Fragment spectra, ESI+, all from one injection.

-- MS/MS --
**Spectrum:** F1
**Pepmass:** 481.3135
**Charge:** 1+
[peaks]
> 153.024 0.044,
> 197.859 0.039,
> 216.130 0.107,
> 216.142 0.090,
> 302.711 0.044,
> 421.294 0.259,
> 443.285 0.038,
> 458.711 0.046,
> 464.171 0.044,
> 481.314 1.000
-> The ion is C25H46NaO7+. Another ion of the same compound would help confirm this. Elutes at 1553 s.

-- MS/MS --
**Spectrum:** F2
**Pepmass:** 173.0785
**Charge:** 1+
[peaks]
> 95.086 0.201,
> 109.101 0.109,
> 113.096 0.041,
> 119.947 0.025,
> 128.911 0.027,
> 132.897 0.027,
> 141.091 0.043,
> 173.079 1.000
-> Best ion formula, uncertain: C6H14NaO4+. This spectrum alone may not be enough to confirm it. Elutes at 1554 s.

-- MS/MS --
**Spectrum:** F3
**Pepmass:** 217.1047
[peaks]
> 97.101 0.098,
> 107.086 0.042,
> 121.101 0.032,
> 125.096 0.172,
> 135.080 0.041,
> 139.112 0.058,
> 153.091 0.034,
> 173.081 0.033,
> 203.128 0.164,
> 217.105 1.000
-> Low-mass fragments fit 173.081 C8H13O4+, 107.086 C8H11+. Elutes at 1559 s.

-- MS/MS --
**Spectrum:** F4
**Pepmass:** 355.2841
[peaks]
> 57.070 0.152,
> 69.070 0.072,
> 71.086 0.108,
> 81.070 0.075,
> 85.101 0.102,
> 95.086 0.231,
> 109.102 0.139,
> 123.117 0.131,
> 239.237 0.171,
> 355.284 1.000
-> The ion is C21H39O4+. Likely class: Glycerolipids. (p = 1.00). Elutes at 1562 s.
Peak assignments: 355.284 precursor | 239.237 C16H31O+ | 123.117 C9H15+ | 109.102 C8H13+ | 95.086 C7H11+ | 85.101 C6H13+ | 81.070 C6H9+ | 71.086 C5H11+ | 69.070 C5H9+ | 57.070 C4H9+

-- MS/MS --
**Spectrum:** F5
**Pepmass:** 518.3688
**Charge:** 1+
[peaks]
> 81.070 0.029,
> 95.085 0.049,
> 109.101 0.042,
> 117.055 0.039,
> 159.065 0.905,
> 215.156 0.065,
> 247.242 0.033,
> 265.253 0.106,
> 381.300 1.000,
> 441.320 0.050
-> Tentatively 2,3-diacetyloxypropyl 9-acetyloxyoctadecanoate, CCCCCCCCCC(CCCCCCCC(=O)OCC(COC(C)=O)OC(C)=O)OC(C)=O or a related isomer (C27H48O8, [M+NH4]+). (p = 0.52). Elutes at 1562 s.
Peak assignments: 441.320 C25H45O6+ (loss of C2H7NO2) | 381.300 C23H41O4+ | 265.253 C18H33O+ | 159.065 C7H11O4+ | 109.101 C8H13+ | 95.085 C7H11+
Chance of each structure for C27H48O8 [M+NH4]+: 2,3-diacetyloxypropyl 12-acetyloxyoctadecanoate, CCCCCCC(CCCCCCCCCCC(=O)OCC(COC(C)=O)OC(C)=O)OC(C)=O: 30% | 1,3-diacetyloxypropan-2-yl 12-acetyloxyoctadecanoate, CCCCCCC(CCCCCCCCCCC(=O)OC(COC(C)=O)COC(C)=O)OC(C)=O: 7% | CCCCCCCC(CCCCCCCCCC(=O)OCC(COC(C)=O)OC(C)=O)OC(C)=O: 6% | 2,3-diacetyloxypropyl 9-acetyloxyoctadecanoate, CCCCCCCCCC(CCCCCCCC(=O)OCC(COC(C)=O)OC(C)=O)OC(C)=O: 4% | 1,3-diacetyloxypropan-2-yl 10-acetyloxyoctadecanoate, CCCCCCCCC(CCCCCCCCC(=O)OC(COC(C)=O)COC(C)=O)OC(C)=O: 3% | none of these: 50%

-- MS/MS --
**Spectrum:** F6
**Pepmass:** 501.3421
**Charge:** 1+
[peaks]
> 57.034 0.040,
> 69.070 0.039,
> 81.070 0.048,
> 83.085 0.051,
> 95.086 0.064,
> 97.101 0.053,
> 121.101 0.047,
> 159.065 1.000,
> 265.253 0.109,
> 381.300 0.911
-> Likely formula C27H48O8 ([M+H]+, ion C27H49O8+). (p = 0.99). Elutes at 1563 s.
Peak assignments: 381.300 C23H41O4+ | 265.253 C18H33O+ | 159.065 C7H11O4+ | 121.101 C9H13+ | 97.101 C7H13+ | 95.086 C7H11+ | 83.085 C6H11+ | 81.070 C6H9+ | 57.034 C3H5O+
Chance of each structure for C27H48O8 [M+H]+: 2,3-diacetyloxypropyl 12-acetyloxyoctadecanoate, CCCCCCC(CCCCCCCCCCC(=O)OCC(COC(C)=O)OC(C)=O)OC(C)=O: 30% | CCCCCCCC(CCCCCCCCCC(=O)OCC(COC(C)=O)OC(C)=O)OC(C)=O: 8% | 1,3-diacetyloxypropan-2-yl 12-acetyloxyoctadecanoate, CCCCCCC(CCCCCCCCCCC(=O)OC(COC(C)=O)COC(C)=O)OC(C)=O: 5% | none of these: 57%

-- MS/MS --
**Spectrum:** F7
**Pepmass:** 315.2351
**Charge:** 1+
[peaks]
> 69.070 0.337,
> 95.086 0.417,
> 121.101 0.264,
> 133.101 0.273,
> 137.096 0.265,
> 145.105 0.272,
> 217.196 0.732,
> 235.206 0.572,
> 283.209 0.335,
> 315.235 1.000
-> Neutral losses: CH4O to 283.209. Tentative formulas, best first: C18H35O2S+ 0.89. Assuming C18H35O2S+: fragment formulas: 283.209 C17H31OS+, 235.206 C16H27O+, 217.196 C16H25+, 145.105 C8H17S+, 137.096 C9H13O+, 133.101 C10H13+, 121.101 C9H13+, 95.086 C7H11+, 69.070 C5H9+. Elutes at 1566 s.

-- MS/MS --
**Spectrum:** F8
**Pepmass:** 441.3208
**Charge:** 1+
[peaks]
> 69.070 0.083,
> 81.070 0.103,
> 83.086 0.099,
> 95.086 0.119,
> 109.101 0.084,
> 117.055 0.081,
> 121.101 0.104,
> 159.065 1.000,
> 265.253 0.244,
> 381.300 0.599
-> Likely formula C25H44O6 ([M+H]+, ion C25H45O6+). Likely class: Glycerolipids. (p = 0.95). Elutes at 1573 s.
Peak assignments: 381.300 C23H41O4+ (loss of C2H4O2) | 265.253 C18H33O+ | 159.065 C7H11O4+ | 121.101 C9H13+ | 117.055 C5H9O3+ | 109.101 C8H13+ | 95.086 C7H11+ | 83.086 C6H11+ | 81.070 C6H9+ | 69.070 C5H9+

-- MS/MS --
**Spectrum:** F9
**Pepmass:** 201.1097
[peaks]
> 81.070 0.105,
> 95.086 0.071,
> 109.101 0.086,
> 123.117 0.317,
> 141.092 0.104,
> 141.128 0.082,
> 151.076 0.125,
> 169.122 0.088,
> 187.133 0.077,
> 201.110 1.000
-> Best ion formula, uncertain: C8H18NaO4+. This spectrum alone may not be enough to confirm it. Elutes at 1577 s.

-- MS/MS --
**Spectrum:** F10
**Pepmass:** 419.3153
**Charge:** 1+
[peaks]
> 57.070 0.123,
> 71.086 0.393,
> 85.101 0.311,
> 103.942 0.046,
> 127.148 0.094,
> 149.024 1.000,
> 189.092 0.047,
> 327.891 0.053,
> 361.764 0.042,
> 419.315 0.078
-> Tentative formulas, best first: C26H43O4+ 0.90. Assuming C26H43O4+: fragments: 189.092 C12H13O2+, 149.024 C8H5O3+, 127.148 C9H19+, 85.101 C6H13+, 71.086 C5H11+, 57.070 C4H9+. Elutes at 1582 s.

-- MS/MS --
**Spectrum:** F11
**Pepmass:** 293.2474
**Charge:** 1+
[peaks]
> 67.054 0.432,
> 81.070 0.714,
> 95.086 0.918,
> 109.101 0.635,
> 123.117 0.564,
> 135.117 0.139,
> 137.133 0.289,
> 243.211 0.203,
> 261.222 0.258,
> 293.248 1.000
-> A weak lead: FA 18:3 methyl ester, C19H32O2, [M+H]+. (p = 0.53). Elutes at 1584 s.
Peak assignments: 293.248 precursor | 261.222 C18H29O+ (loss of CH4O) | 243.211 C18H27+ (loss of CH6O2) | 137.133 C10H17+ | 135.117 C10H15+ | 123.117 C9H15+ | 109.101 C8H13+ | 95.086 C7H11+ | 81.070 C6H9+ | 67.054 C5H7+

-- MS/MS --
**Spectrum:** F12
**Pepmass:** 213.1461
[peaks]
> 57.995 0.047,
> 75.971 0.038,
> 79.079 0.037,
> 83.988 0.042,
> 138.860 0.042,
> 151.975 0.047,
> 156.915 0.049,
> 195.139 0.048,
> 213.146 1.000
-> The ion is C10H22NaO3+. Another ion of the same compound would help confirm this. Elutes at 1593 s.

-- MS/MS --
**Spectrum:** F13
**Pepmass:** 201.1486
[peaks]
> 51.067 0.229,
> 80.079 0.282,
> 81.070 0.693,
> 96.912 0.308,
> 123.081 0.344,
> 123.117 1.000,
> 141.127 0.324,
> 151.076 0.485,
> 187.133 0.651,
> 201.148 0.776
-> Likely formula C11H20O3 ([M+H]+, ion C11H21O3+). (p = 0.84). Elutes at 1593 s.
Peak assignments: 201.148 precursor | 187.133 C10H19O3+ (loss of CH2) | 141.127 C9H17O+ (loss of C2H4O2) | 123.117 C9H15+ (loss of C2H6O3) | 123.081 C8H11O+ (loss of C3H10O2) | 81.070 C6H9+

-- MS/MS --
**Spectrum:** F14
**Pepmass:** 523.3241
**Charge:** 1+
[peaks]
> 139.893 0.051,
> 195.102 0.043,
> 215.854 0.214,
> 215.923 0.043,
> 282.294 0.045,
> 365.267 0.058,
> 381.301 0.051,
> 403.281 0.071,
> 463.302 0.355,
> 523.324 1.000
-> Likely formula C27H48O8 ([M+Na]+, ion C27H48NaO8+). A better scan would help confirm this. (p = 0.91). Elutes at 1603 s.
Peak assignments: 523.324 precursor | 463.302 C25H44NaO6+ (loss of C2H4O2) | 403.281 C23H40NaO4+ | 381.301 C23H41O4+ | 365.267 C20H38NaO4+ | 195.102 C11H15O3+
Chance of each structure for C27H48O8 [M+Na]+: 2,3-diacetyloxypropyl 12-acetyloxyoctadecanoate, CCCCCCC(CCCCCCCCCCC(=O)OCC(COC(C)=O)OC(C)=O)OC(C)=O: 14% | CCCCCCCC(CCCCCCCCCC(=O)OCC(COC(C)=O)OC(C)=O)OC(C)=O: 5% | 2,3-diacetyloxypropyl 3-acetyloxyoctadecanoate, CCCCCCCCCCCCCCCC(CC(=O)OCC(COC(C)=O)OC(C)=O)OC(C)=O: 4% | 1,3-diacetyloxypropan-2-yl 9-acetyloxyoctadecanoate, CCCCCCCCCC(CCCCCCCC(=O)OC(COC(C)=O)COC(C)=O)OC(C)=O: 3% | none of these: 74%

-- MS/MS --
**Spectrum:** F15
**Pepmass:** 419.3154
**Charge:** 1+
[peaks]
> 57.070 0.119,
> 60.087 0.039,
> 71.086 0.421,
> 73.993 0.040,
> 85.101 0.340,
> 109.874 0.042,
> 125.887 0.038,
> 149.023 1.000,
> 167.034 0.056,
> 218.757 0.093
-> Tentative formulas, best first: C26H43O4+ 0.78. If right, neutral C26H42O4, [M+H]+. Assuming C26H43O4+: assigned ions: 167.034 C8H7O4+, 149.023 C8H5O3+, 85.101 C6H13+, 71.086 C5H11+, 57.070 C4H9+. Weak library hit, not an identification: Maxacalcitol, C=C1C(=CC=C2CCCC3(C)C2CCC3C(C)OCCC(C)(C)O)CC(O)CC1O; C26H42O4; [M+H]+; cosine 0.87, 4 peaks. Elutes at 1603 s.

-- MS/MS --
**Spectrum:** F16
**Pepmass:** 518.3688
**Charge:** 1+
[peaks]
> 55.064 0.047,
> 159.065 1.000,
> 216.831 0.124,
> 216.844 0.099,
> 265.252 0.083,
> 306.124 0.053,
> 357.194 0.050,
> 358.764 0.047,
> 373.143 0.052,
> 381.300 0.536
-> Tentatively 2,3-diacetyloxypropyl 9-acetyloxyoctadecanoate, CCCCCCCCCC(CCCCCCCC(=O)OCC(COC(C)=O)OC(C)=O)OC(C)=O or a related isomer (C27H48O8, [M+NH4]+). (p = 0.52). Elutes at 1604 s.
Peak assignments: 381.300 C23H41O4+ | 265.252 C18H33O+ | 159.065 C7H11O4+
Chance of each structure for C27H48O8 [M+NH4]+: 2,3-diacetyloxypropyl 12-acetyloxyoctadecanoate, CCCCCCC(CCCCCCCCCCC(=O)OCC(COC(C)=O)OC(C)=O)OC(C)=O: 30% | 1,3-diacetyloxypropan-2-yl 12-acetyloxyoctadecanoate, CCCCCCC(CCCCCCCCCCC(=O)OC(COC(C)=O)COC(C)=O)OC(C)=O: 7% | CCCCCCCC(CCCCCCCCCC(=O)OCC(COC(C)=O)OC(C)=O)OC(C)=O: 6% | 2,3-diacetyloxypropyl 9-acetyloxyoctadecanoate, CCCCCCCCCC(CCCCCCCC(=O)OCC(COC(C)=O)OC(C)=O)OC(C)=O: 4% | 1,3-diacetyloxypropan-2-yl 10-acetyloxyoctadecanoate, CCCCCCCCC(CCCCCCCCC(=O)OC(COC(C)=O)COC(C)=O)OC(C)=O: 3% | none of these: 50%

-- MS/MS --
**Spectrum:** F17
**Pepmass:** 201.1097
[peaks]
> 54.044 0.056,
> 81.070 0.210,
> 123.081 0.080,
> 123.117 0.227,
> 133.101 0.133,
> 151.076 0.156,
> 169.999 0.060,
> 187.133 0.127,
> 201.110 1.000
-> Best ion formula, uncertain: C8H18NaO4+. This spectrum alone may not be enough to confirm it. Elutes at 1607 s.

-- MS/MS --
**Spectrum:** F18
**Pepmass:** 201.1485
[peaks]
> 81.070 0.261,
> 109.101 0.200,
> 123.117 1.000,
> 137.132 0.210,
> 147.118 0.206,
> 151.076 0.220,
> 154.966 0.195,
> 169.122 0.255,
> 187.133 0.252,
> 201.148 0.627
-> Likely formula C11H20O3 ([M+H]+, ion C11H21O3+). (p = 0.81). Elutes at 1615 s.
Peak assignments: 201.148 precursor | 187.133 C10H19O3+ (loss of CH2) | 169.122 C10H17O2+ (loss of CH4O) | 147.118 C11H15+ (loss of 3 H2O) | 137.132 C10H17+ (loss of CH2O2 + H2O) | 123.117 C9H15+ (loss of C2H6O3) | 109.101 C8H13+ (loss of C3H8O3) | 81.070 C6H9+

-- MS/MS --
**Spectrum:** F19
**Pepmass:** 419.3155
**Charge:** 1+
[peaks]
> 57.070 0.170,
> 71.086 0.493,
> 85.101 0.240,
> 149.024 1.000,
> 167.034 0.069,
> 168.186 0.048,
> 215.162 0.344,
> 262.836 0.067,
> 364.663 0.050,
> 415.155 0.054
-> Low-mass fragments fit 85.101 C6H13+, 71.086 C5H11+, 57.070 C4H9+. Elutes at 1625 s.

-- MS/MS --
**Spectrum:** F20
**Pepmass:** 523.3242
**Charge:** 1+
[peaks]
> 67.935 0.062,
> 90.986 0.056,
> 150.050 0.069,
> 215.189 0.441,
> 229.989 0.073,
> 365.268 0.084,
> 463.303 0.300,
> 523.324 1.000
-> Best ion formula, uncertain: C27H48NaO8+. A better scan would help confirm this. Elutes at 1625 s.

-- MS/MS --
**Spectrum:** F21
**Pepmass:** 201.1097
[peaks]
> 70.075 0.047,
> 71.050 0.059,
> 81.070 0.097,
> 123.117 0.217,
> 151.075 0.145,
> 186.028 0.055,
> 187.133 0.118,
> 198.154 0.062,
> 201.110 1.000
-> Best ion formula, uncertain: C8H18NaO4+. This spectrum alone may not be enough to confirm it. Elutes at 1631 s.

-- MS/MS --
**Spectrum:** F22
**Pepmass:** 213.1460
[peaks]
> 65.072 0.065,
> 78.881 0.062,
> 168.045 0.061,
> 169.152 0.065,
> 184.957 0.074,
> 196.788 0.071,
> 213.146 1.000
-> The ion is C10H22NaO3+. Another ion of the same compound would help confirm this. Elutes at 1635 s.

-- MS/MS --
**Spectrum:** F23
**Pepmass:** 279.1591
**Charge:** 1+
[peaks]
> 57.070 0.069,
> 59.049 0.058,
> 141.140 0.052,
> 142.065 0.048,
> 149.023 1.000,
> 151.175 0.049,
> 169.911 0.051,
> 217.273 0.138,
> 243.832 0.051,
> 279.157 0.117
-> Likely formula C16H22O4 ([M+H]+, ion C16H23O4+). Likely class: Benzene and substituted derivatives. (p = 0.87). Elutes at 1642 s.
Peak assignments: 279.157 precursor | 149.023 C8H5O3+ | 59.049 C3H7O+ | 57.070 C4H9+
Chance of each structure for C16H22O4 [M+H]+: Dibutyl phthalate, CCCCOC(=O)c1ccccc1C(=O)OCCCC: 30% | Octyl hydrogen phthalate, CCCCCCCCOC(=O)c1ccccc1C(=O)O: 10% | Diisobutyl phthalate, CC(C)COC(=O)c1ccccc1C(=O)OCC(C)C: 7% | 2-Methyl butyl propyl phthalate, CCCOC(=O)c1ccccc1C(=O)OCC(C)CC: 4% | none of these: 49%

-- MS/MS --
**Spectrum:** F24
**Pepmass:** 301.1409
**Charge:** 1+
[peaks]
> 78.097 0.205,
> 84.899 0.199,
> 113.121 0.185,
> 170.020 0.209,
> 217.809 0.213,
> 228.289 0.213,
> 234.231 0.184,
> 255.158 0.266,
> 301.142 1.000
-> The ion is C16H22NaO4+. Another ion of the same compound would help confirm this. Elutes at 1642 s.

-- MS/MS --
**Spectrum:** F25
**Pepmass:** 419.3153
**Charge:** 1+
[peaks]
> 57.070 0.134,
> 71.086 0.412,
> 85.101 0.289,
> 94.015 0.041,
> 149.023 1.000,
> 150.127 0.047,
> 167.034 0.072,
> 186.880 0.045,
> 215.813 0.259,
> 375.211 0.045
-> Tentative formulas, best first: C26H43O4+ 0.81. Assuming C26H43O4+: fragments: 167.034 C8H7O4+, 149.023 C8H5O3+, 85.101 C6H13+, 71.086 C5H11+, 57.070 C4H9+. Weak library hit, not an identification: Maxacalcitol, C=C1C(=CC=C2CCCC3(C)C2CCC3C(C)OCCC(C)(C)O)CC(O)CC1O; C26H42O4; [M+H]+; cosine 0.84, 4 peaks. Elutes at 1646 s.

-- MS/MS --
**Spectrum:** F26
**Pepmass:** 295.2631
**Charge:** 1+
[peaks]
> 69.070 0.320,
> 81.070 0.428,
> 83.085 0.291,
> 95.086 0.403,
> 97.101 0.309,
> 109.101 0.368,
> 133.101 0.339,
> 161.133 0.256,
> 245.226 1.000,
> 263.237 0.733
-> A weak lead: FA 18:1;O methyl ester, C19H36O3, [M+H-H2O]+. (p = 0.64). Elutes at 1647 s.
Peak assignments: 263.237 C18H31O+ (loss of CH4O) | 245.226 C18H29+ (loss of CH6O2) | 161.133 C12H17+ | 133.101 C10H13+ | 109.101 C8H13+ | 97.101 C7H13+ | 95.086 C7H11+ | 83.085 C6H11+ | 81.070 C6H9+ | 69.070 C5H9+

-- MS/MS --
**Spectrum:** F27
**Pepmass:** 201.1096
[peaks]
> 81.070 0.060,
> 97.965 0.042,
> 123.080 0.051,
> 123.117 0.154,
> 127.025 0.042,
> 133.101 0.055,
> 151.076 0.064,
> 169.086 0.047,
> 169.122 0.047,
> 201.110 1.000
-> No annotation. Elutes at 1653 s.

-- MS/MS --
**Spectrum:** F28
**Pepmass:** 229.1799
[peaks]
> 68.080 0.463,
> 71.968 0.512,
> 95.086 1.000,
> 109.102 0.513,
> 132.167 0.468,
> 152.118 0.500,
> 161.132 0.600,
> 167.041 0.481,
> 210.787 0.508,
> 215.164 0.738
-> Likely formula C13H24O3 ([M+H]+, ion C13H25O3+). Elutes at 1657 s.

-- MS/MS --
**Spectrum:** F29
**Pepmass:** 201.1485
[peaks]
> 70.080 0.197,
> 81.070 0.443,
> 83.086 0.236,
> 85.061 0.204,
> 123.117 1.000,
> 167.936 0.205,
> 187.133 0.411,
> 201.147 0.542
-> Likely formula C11H20O3 ([M+H]+, ion C11H21O3+). (p = 0.83). Elutes at 1659 s.
Peak assignments: 201.147 precursor | 187.133 C10H19O3+ (loss of CH2) | 123.117 C9H15+ (loss of C2H6O3) | 83.086 C6H11+ | 81.070 C6H9+

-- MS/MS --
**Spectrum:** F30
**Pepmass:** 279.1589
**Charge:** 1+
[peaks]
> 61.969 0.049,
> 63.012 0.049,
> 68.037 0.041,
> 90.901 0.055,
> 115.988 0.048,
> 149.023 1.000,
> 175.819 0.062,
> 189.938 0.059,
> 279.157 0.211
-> Likely formula C16H22O4 ([M+H]+, ion C16H23O4+). Likely class: Benzene and substituted derivatives. (p = 0.82). Elutes at 1663 s.
Peak assignments: 279.157 precursor | 149.023 C8H5O3+
Chance of each structure for C16H22O4 [M+H]+: Dibutyl phthalate, CCCCOC(=O)c1ccccc1C(=O)OCCCC: 15% | Octyl hydrogen phthalate, CCCCCCCCOC(=O)c1ccccc1C(=O)O: 5% | Diisobutyl phthalate, CC(C)COC(=O)c1ccccc1C(=O)OCC(C)C: 4% | none of these: 76%

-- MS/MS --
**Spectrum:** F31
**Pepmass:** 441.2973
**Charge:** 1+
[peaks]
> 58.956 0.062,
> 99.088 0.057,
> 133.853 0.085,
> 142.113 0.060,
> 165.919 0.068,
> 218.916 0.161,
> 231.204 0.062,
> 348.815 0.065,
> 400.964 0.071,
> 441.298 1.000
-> The ion is C26H42NaO4+. Another ion of the same compound would help confirm this. Elutes at 1664 s.

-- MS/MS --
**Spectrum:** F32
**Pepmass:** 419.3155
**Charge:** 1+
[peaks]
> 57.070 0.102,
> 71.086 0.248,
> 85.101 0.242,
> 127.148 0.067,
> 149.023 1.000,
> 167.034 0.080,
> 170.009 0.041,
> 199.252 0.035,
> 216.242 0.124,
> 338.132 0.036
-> [M+H]+ of C26H42O4; probably Diisononyl phthalate, CC(C)CCCCCCOC(=O)c1ccccc1C(=O)OCCCCCCC(C)C or a near isomer. Likely class: Benzene and substituted derivatives. (p = 0.83). Elutes at 1668 s.
Peak assignments: 167.034 C8H7O4+ | 149.023 C8H5O3+ | 127.148 C9H19+ | 85.101 C6H13+ | 71.086 C5H11+ | 57.070 C4H9+
Chance of each structure for C26H42O4 [M+H]+: Diisononyl phthalate, CC(C)CCCCCCOC(=O)c1ccccc1C(=O)OCCCCCCC(C)C: 36% | Bis(3,5,5-trimethylhexyl) phthalate, CC(CCOC(=O)c1ccccc1C(=O)OCCC(C)CC(C)(C)C)CC(C)(C)C: 8% | none of these: 56%

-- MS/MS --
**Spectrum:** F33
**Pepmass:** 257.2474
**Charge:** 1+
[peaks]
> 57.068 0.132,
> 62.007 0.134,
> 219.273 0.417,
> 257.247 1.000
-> Best ion formula, uncertain: C16H33O2+. A better scan would help confirm this. Elutes at 1680 s.

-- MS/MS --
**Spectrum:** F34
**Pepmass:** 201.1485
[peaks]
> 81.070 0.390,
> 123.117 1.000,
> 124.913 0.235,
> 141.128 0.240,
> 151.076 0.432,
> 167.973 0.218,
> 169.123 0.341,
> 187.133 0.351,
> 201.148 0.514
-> Likely formula C11H20O3 ([M+H]+, ion C11H21O3+). (p = 0.85). Elutes at 1682 s.
Peak assignments: 201.148 precursor | 187.133 C10H19O3+ (loss of CH2) | 169.123 C10H17O2+ (loss of CH4O) | 141.128 C9H17O+ (loss of C2H4O2) | 123.117 C9H15+ (loss of C2H6O3) | 81.070 C6H9+

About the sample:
Source given for the study: environmental samples
Method: laboratory 24
Material: algae extract 15% in marine DOM
Extract: PPL solid-phase extraction
Study: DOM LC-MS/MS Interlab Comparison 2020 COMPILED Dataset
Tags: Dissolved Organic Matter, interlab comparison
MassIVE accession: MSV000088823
